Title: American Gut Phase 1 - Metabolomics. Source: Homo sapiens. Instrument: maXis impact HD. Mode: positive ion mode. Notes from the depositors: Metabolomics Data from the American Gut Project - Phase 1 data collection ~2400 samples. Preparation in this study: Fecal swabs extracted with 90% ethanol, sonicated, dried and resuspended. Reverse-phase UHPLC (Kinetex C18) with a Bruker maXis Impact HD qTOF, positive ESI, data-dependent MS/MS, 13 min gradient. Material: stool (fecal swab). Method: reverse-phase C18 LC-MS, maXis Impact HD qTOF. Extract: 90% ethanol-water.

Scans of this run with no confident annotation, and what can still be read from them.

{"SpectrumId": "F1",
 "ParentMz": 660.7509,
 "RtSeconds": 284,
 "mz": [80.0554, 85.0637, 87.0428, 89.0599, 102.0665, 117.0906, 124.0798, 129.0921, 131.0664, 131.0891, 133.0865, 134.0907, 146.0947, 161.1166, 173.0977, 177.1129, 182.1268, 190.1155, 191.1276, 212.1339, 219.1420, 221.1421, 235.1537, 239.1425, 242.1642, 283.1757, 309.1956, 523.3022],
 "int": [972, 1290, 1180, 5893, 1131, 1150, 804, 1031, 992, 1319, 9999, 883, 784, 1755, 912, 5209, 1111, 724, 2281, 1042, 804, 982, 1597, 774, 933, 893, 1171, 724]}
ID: Small ions: 102.0665 C3H8N3O+, 89.0599 C4H9O2+. Commonly read as 89.0599 (polyethylene glycol unit), though other structures fit.

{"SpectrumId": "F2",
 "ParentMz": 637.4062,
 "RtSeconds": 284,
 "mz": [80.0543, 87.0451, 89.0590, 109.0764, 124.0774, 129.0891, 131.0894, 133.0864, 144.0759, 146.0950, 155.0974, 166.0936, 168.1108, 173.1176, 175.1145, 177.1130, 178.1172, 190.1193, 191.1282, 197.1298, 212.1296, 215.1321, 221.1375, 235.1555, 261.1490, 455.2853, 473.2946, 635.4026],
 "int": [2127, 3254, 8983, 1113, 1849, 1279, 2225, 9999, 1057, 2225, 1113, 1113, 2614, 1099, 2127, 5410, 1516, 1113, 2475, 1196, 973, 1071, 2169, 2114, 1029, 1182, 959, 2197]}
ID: Small ions: 173.1176 C9H17O3+, 109.0764 C6H9N2+.

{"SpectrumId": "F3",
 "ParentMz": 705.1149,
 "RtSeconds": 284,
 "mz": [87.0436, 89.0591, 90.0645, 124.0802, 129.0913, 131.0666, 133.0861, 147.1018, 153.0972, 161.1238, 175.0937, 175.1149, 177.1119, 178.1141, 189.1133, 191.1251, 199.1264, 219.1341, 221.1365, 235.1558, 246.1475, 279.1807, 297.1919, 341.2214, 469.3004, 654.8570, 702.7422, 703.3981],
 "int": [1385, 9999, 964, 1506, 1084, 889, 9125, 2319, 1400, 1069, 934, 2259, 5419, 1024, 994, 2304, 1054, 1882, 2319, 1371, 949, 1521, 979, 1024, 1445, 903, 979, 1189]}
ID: Small ions: 147.1018 C7H15O3+, 129.0913 C7H13O2+, 89.0591 C4H9O2+, 87.0436 C4H7O2+. Commonly read as 89.0591 (polyethylene glycol unit), though other structures fit.

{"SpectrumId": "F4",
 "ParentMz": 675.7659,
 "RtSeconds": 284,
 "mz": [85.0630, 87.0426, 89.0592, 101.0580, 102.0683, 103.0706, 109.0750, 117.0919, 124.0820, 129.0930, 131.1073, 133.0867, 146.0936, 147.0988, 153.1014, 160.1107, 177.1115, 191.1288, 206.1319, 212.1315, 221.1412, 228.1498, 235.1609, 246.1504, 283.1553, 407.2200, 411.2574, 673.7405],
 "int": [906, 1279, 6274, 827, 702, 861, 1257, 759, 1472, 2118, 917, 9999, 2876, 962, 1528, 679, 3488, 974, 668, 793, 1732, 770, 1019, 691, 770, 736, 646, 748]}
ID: Small ions: 131.1073 C7H15O2+, 89.0592 C4H9O2+. Commonly read as 89.0592 (polyethylene glycol unit), though other structures fit.

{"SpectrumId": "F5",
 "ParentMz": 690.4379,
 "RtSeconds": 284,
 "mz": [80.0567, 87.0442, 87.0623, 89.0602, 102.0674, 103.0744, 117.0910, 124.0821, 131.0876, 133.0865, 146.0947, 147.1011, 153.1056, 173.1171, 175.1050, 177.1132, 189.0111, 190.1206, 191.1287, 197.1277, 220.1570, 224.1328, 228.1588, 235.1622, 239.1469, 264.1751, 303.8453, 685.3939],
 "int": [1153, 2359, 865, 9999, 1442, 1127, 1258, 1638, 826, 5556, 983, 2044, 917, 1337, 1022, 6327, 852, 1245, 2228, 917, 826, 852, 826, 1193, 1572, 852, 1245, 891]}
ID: Small ions: 117.0910 C6H13O2+, 89.0602 C4H9O2+, 87.0442 C4H7O2+. Commonly read as 89.0602 (polyethylene glycol unit), though other structures fit.

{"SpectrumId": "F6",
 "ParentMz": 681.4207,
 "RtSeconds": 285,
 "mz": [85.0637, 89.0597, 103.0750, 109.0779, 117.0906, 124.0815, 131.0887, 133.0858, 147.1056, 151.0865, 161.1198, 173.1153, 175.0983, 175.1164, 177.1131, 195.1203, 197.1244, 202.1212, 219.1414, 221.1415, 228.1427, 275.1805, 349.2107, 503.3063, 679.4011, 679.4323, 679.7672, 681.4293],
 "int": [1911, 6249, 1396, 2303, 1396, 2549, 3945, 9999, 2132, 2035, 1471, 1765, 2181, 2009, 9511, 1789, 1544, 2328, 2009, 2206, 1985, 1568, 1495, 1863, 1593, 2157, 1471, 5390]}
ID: Small ions: 89.0597 C4H9O2+. Commonly read as 89.0597 (polyethylene glycol unit), though other structures fit.

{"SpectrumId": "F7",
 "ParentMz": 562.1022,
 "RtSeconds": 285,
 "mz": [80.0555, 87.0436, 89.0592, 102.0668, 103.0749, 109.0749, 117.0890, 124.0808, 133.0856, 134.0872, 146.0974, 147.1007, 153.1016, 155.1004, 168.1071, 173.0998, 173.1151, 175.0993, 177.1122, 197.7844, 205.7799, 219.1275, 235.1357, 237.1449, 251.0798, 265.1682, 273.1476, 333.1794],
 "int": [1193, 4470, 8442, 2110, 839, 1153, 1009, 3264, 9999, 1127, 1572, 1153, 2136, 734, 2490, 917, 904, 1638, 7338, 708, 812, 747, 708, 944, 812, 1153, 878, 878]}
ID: Small ions: 89.0592 C4H9O2+, 87.0436 C4H7O2+. Commonly read as 89.0592 (polyethylene glycol unit), though other structures fit.

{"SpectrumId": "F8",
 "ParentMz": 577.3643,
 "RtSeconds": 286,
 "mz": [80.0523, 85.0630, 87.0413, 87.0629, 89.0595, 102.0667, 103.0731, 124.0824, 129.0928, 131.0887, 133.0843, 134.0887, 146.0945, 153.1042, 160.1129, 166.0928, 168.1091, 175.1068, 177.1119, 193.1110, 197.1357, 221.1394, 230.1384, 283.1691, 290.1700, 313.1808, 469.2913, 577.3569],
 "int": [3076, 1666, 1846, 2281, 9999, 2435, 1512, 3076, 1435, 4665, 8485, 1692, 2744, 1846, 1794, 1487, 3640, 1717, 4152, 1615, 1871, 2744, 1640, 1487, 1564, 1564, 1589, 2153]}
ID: Small ions: 160.1129 C11H14N+, 89.0595 C4H9O2+. Commonly read as 89.0595 (polyethylene glycol unit), though other structures fit.

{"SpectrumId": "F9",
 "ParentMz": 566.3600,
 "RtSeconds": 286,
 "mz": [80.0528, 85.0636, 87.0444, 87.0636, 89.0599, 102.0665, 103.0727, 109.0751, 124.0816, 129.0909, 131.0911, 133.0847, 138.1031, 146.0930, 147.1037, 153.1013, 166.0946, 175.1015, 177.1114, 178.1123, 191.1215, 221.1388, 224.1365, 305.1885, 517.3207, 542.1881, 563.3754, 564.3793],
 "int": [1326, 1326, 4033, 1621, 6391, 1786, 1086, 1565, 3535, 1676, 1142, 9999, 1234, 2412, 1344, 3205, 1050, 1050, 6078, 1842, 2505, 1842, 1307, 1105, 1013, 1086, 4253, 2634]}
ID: Small ions: 102.0665 C3H8N3O+, 89.0599 C4H9O2+, 87.0444 C4H7O2+. Commonly read as 89.0599 (polyethylene glycol unit), though other structures fit.

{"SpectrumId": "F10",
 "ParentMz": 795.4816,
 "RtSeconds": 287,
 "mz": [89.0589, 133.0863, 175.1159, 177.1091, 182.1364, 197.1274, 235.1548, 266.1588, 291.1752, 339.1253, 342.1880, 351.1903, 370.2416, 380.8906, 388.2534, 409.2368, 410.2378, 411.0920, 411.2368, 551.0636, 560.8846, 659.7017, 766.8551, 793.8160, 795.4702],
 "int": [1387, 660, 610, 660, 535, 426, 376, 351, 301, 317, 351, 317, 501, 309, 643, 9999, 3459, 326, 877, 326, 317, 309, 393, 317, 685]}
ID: Ion formula probably C48H68NaO8+. A better scan would help confirm this.

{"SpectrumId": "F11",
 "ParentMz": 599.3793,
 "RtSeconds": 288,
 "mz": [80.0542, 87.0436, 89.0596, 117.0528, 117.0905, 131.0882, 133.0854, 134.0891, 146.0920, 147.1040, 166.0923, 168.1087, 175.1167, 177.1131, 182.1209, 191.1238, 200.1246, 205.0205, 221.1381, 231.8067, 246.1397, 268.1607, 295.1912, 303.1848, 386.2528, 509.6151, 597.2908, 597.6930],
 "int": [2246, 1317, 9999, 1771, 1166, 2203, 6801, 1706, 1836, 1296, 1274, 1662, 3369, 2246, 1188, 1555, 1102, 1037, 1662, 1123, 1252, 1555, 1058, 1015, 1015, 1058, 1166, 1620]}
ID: Ion formula probably C32H55O10+.

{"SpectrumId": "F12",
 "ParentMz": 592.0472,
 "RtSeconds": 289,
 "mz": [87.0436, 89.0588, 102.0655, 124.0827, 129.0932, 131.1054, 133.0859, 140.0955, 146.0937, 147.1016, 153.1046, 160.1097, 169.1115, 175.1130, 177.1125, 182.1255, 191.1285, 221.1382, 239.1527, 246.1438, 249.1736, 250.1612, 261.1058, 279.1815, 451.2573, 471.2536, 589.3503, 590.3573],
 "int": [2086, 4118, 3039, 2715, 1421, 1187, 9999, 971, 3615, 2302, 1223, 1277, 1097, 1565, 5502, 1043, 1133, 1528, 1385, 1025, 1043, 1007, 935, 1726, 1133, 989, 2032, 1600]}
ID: Small ions: 147.1016 C7H15O3+, 87.0436 C4H7O2+.

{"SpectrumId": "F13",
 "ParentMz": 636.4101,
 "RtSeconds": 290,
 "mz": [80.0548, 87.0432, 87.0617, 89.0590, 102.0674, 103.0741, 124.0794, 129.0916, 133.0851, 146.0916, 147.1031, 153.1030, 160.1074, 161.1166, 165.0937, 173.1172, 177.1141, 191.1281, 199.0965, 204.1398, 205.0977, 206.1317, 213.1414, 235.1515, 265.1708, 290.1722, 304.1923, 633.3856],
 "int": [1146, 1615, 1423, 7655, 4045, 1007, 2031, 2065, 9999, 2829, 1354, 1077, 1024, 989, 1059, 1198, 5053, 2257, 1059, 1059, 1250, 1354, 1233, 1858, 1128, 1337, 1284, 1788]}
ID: Small ions: 153.1030 C8H13N2O+, 129.0916 C7H13O2+.

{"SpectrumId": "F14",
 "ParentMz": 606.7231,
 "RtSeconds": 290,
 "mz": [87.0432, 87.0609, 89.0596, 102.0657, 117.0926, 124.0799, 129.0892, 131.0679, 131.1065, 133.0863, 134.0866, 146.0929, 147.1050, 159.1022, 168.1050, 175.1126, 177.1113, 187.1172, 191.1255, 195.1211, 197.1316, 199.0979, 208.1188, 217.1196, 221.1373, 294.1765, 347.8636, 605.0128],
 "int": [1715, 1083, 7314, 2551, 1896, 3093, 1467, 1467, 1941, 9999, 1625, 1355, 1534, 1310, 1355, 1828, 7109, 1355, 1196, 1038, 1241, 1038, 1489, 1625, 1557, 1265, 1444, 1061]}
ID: Small ions: 159.1022 C8H15O3+, 102.0657 C3H8N3O+, 89.0596 C4H9O2+. Commonly read as 89.0596 (polyethylene glycol unit), though other structures fit.

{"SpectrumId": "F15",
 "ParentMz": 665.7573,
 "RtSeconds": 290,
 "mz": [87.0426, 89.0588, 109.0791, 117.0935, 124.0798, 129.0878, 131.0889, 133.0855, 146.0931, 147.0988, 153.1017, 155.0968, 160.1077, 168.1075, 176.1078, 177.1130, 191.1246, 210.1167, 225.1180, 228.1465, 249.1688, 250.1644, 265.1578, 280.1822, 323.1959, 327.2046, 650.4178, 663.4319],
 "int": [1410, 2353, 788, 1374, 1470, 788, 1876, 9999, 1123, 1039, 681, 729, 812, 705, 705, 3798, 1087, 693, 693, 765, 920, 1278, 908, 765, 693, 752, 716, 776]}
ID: Small ions: 160.1077 C6H14N3O2+.
